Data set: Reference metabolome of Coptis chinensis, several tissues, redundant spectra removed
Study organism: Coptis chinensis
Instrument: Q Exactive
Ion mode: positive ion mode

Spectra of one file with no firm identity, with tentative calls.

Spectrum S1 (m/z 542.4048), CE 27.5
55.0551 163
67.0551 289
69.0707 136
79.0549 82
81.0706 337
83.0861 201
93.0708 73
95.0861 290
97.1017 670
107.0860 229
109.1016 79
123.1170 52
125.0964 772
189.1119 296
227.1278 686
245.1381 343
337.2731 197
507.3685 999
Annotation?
Best ion formula, uncertain: C30H56NO7+.
Assigned peaks: 507.3685 = C30H51O6+ (H2O + NH3 lost) | 337.2731 = C21H37O3+ | 245.1381 = C12H21O5+ | 227.1278 = C12H19O4+ | 189.1119 = C9H17O4+ | 125.0964 = C8H13O+ | 123.1170 = C9H15+ | 109.1016 = C8H13+ | 107.0860 = C8H11+ | 97.1017 = C7H13+ | 95.0861 = C7H11+ | 93.0708 = C7H9+ | 83.0861 = C6H11+ | 81.0706 = C6H9+ | 79.0549 = C6H7+ | 69.0707 = C5H9+ | 67.0551 = C5H7+ | 55.0551 = C4H7+

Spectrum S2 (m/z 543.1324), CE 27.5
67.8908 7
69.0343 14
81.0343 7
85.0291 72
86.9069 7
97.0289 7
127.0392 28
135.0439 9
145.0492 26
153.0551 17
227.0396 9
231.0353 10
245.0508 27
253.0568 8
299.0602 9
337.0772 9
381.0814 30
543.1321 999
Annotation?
Formula candidates: C23H27O15+ (73% of fragment height). Mass differences fit C6H10O5 to 381.0814. Small ions: 153.0551 C8H9O3+, 127.0392 C6H7O3+, 97.0289 C5H5O2+, 85.0291 C4H5O2+.

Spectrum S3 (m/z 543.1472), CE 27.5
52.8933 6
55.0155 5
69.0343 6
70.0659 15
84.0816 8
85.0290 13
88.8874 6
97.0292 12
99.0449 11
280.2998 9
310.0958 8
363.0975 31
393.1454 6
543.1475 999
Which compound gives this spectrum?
Small ions: 97.0292 C5H5O2+, 85.0290 C4H5O2+.

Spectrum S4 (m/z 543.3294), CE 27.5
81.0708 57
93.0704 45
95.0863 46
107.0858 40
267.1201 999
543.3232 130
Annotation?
Formula candidates: C30H48NaO7+ (75% of fragment height). If right, neutral C30H48O7, [M+Na]+. Assuming C30H48NaO7+: fragments: 267.1201 C12H20NaO5+, 107.0858 C8H11+, 95.0863 C7H11+, 93.0704 C7H9+, 81.0708 C6H9+.

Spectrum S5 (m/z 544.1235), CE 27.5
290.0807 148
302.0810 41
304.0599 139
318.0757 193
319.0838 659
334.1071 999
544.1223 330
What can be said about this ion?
Formula candidates: C29H22NO10+ (97% of fragment height). Assuming C29H22NO10+: peaks explained: 334.1071 C20H16NO4+, 318.0757 C19H12NO4+, 304.0599 C18H10NO4+, 302.0810 C19H12NO3+, 290.0807 C18H12NO3+.

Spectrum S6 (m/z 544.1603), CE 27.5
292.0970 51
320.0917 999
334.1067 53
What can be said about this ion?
Formula candidates: C30H26NO9+ (100% of fragment height). Assuming C30H26NO9+: main product ions: 334.1067 C20H16NO4+, 320.0917 C19H14NO4+, 292.0970 C18H14NO3+.

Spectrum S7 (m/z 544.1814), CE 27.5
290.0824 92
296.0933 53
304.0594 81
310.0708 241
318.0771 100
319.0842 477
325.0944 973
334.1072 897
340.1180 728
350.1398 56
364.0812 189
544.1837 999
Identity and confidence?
Formula candidates: C27H30NO11+ (91% of fragment height). Assuming C27H30NO11+: fragment formulas: 364.0812 C20H14NO6+, 350.1398 C21H20NO4+, 340.1180 C19H18NO5+, 334.1072 C20H16NO4+, 318.0771 C19H12NO4+, 310.0708 C17H12NO5+, 304.0594 C18H10NO4+, 290.0824 C18H12NO3+.

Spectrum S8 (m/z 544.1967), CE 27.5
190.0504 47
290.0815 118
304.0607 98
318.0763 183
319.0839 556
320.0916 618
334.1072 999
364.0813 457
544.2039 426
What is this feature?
Formula candidates: C31H30NO8+ (98% of fragment height). If right, neutral C31H29NO8, [M+H]+. Assuming C31H30NO8+: peaks explained: 364.0813 C20H14NO6+, 334.1072 C20H16NO4+, 320.0916 C19H14NO4+, 318.0763 C19H12NO4+, 304.0607 C18H10NO4+, 290.0815 C18H12NO3+, 190.0504 C10H8NO3+.

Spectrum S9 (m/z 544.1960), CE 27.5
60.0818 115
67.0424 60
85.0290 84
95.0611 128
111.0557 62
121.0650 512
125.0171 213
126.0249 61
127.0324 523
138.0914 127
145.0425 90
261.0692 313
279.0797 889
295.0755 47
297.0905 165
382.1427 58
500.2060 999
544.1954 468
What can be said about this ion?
Formula candidates: C23H34N3O10S+ (93% of fragment height). Mass differences fit CO2 to 500.2060. Small ions: 138.0914 C8H12NO+, 121.0650 C8H9O+, 111.0557 C5H7N2O+, 95.0611 C5H7N2+, 85.0290 C4H5O2+.

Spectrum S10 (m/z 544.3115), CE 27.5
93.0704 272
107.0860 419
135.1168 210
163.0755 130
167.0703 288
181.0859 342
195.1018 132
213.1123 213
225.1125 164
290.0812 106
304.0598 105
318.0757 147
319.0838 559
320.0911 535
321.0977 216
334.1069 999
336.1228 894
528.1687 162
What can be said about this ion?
Small ions: 135.1168 C10H15+, 107.0860 C8H11+, 93.0704 C7H9+.

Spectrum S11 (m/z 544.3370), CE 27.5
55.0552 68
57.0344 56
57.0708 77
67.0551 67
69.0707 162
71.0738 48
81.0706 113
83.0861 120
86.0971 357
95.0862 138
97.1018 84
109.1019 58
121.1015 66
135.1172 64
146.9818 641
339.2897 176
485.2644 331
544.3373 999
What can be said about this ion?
Likely the lipid LPC 18:1 (C26H52NO7P, [M+Na]+).
Assigned peaks: 544.3373 = C26H52NNaO7P+ precursor | 485.2644 = C23H43NaO7P+ (C3H9N lost) | 339.2897 = C21H39O3+ | 146.9818 = C2H5NaO4P+ | 135.1172 = C10H15+ | 121.1015 = C9H13+ | 109.1019 = C8H13+ | 97.1018 = C7H13+ | 95.0862 = C7H11+ | 86.0971 = C5H12N+ | 83.0861 = C6H11+ | 81.0706 = C6H9+ | 69.0707 = C5H9+ | 67.0551 = C5H7+ | 57.0708 = C4H9+ | 57.0344 = C3H5O+ | 55.0552 = C4H7+

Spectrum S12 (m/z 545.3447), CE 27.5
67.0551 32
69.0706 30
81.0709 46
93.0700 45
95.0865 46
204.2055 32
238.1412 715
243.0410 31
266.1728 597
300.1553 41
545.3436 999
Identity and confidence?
Formula candidates: C30H50NaO7+ (75% of fragment height). If right, neutral C30H50O7, [M+Na]+. Assuming C30H50NaO7+: peaks explained: 95.0865 C7H11+, 93.0700 C7H9+, 81.0709 C6H9+, 69.0706 C5H9+, 67.0551 C5H7+.

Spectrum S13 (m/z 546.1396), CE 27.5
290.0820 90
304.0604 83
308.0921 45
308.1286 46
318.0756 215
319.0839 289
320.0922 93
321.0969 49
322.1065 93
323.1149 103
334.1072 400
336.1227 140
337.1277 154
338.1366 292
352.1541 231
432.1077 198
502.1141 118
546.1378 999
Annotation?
Formula candidates: C29H24NO10+ (97% of fragment height). Assuming C29H24NO10+: main product ions: 502.1141 C27H20NO9+, 432.1077 C24H18NO7+, 336.1227 C20H18NO4+, 334.1072 C20H16NO4+, 322.1065 C19H16NO4+, 321.0969 C16H17O7+, 320.0922 C19H14NO4+, 318.0756 C19H12NO4+, 308.1286 C19H18NO3+, 308.0921 C18H14NO4+, 304.0604 C18H10NO4+, 290.0820 C18H12NO3+.

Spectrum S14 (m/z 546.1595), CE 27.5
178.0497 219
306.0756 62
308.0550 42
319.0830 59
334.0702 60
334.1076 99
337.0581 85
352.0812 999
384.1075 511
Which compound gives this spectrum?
Formula candidates: C26H28NO12+ (95% of fragment height). Assuming C26H28NO12+: peaks explained: 384.1075 C20H18NO7+, 352.0812 C19H14NO6+, 334.1076 C20H16NO4+, 334.0702 C19H12NO5+, 308.0550 C17H10NO5+, 306.0756 C18H12NO4+, 178.0497 C9H8NO3+. Mass differences fit C6H10O5 to 384.1075.

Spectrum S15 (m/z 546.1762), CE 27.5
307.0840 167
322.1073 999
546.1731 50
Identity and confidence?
Formula candidates: C30H28NO9+ (100% of fragment height).

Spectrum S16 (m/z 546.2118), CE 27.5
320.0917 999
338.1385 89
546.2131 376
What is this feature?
Formula candidates: C31H32NO8+ (100% of fragment height). If right, neutral C31H31NO8, [M+H]+. Assuming C31H32NO8+: main product ions: 338.1385 C20H20NO4+, 320.0917 C19H14NO4+.

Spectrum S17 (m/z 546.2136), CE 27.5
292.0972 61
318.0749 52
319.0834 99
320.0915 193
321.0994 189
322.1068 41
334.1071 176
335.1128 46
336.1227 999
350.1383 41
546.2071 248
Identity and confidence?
Formula candidates: C31H32NO8+ (98% of fragment height).

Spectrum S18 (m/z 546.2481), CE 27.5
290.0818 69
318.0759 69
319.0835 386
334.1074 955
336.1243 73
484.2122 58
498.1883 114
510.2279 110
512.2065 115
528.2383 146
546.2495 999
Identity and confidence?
Formula candidates: C32H36NO7+ (86% of fragment height); C24H40N3O9S+ (90% of fragment height). Assuming C32H36NO7+: peaks explained: 528.2383 C32H34NO6+, 512.2065 C31H30NO6+, 510.2279 C32H32NO5+, 484.2122 C30H30NO5+, 336.1243 C20H18NO4+, 334.1074 C20H16NO4+, 318.0759 C19H12NO4+, 290.0818 C18H12NO3+. Mass differences fit H2O to 528.2383, 2 H2O to 510.2279.

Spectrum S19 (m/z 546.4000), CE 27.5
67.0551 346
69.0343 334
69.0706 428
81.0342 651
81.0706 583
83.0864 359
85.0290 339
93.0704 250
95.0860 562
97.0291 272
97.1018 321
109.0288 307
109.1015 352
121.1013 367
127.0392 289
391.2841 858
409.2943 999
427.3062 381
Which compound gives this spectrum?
Likely formula C29H52O8 ([M+NH4]+, ion C29H56NO8+).
Assigned peaks: 427.3062 = C24H43O6+ (C5H13NO2 lost) | 127.0392 = C6H7O3+ | 121.1013 = C9H13+ | 109.1015 = C8H13+ | 109.0288 = C6H5O2+ | 97.1018 = C7H13+ | 97.0291 = C5H5O2+ | 95.0860 = C7H11+ | 93.0704 = C7H9+ | 85.0290 = C4H5O2+ | 83.0864 = C6H11+ | 81.0706 = C6H9+ | 81.0342 = C5H5O+ | 69.0706 = C5H9+ | 69.0343 = C4H5O+ | 67.0551 = C5H7+

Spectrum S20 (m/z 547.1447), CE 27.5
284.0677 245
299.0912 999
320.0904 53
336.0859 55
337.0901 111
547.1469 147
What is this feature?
Likely formula C26H26O13 ([M+H]+, ion C26H27O13+).
Assigned peaks: 547.1469 = C26H27O13+ precursor | 299.0912 = C17H15O5+ | 284.0677 = C16H12O5+•
Ranked candidates for C26H26O13 [M+H]+: 6''-O-Malonylwistin, COc1ccc(-c2coc3cc(OC4OC(COC(=O)CC(=O)O)C(O)C(O)C4O)c(OC)cc3c2=O)cc1: 27% | COc1ccc(-c2coc3cc(OC4OC(COC(=O)CC(=O)O)C(O)C(O)C4O)cc(OC)c3c2=O)cc1: 4% | not listed: 69%

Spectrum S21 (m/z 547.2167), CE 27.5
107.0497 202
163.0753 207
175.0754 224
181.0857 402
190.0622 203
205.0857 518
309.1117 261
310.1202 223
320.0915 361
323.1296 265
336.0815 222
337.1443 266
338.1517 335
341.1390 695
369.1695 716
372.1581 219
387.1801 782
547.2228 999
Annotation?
Small ions: 107.0497 C7H7O+.

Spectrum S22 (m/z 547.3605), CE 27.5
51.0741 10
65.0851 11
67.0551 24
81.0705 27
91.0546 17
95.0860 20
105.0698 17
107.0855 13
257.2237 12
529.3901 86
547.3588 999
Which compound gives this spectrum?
Best ion formula, uncertain: C30H52NaO7+.
Assigned peaks: 547.3588 = C30H52NaO7+ precursor | 107.0855 = C8H11+ | 105.0698 = C8H9+ | 95.0860 = C7H11+ | 91.0546 = C7H7+ | 81.0705 = C6H9+ | 67.0551 = C5H7+
Ranked candidates for C30H52O7 [M+Na]+: Levantilide C, CCC(O)CCCC1OC(=O)C=CC=CCC(O)CC(O)C(C)(O)C(O)C(C)CC(C)=CC(C)CC1C: 11% | not listed: 89%

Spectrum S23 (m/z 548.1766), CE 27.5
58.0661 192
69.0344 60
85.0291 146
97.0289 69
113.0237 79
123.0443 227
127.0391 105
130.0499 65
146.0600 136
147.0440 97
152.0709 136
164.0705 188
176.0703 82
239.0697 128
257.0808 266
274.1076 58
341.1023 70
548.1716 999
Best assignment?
Small ions: 152.0709 C8H10NO2+, 130.0499 C5H8NO3+, 127.0391 C6H7O3+, 123.0443 C7H7O2+, 113.0237 C5H5O3+, 97.0289 C5H5O2+, 85.0291 C4H5O2+.

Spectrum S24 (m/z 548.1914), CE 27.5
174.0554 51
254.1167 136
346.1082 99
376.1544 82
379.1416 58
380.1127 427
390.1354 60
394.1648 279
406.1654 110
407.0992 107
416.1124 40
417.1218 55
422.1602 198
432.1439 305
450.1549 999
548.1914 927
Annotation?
Formula candidates: C30H30NO9+ (95% of fragment height). If right, neutral C30H29NO9, [M+H]+. Assuming C30H30NO9+: peaks explained: 450.1549 C25H24NO7+, 432.1439 C25H22NO6+, 422.1602 C24H24NO6+, 416.1124 C24H18NO6+, 406.1654 C24H24NO5+, 394.1648 C23H24NO5+, 390.1354 C23H20NO5+, 380.1127 C21H18NO6+, 376.1544 C23H22NO4+, 346.1082 C21H16NO4+, 254.1167 C16H16NO2+, 174.0554 C10H8NO2+.

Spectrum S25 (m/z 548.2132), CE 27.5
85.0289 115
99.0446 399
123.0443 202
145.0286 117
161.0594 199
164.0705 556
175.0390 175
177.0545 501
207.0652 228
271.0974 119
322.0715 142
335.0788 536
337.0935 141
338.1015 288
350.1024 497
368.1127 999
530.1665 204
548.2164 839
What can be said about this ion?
Small ions: 123.0443 C7H7O2+, 99.0446 C5H7O2+, 85.0289 C4H5O2+.
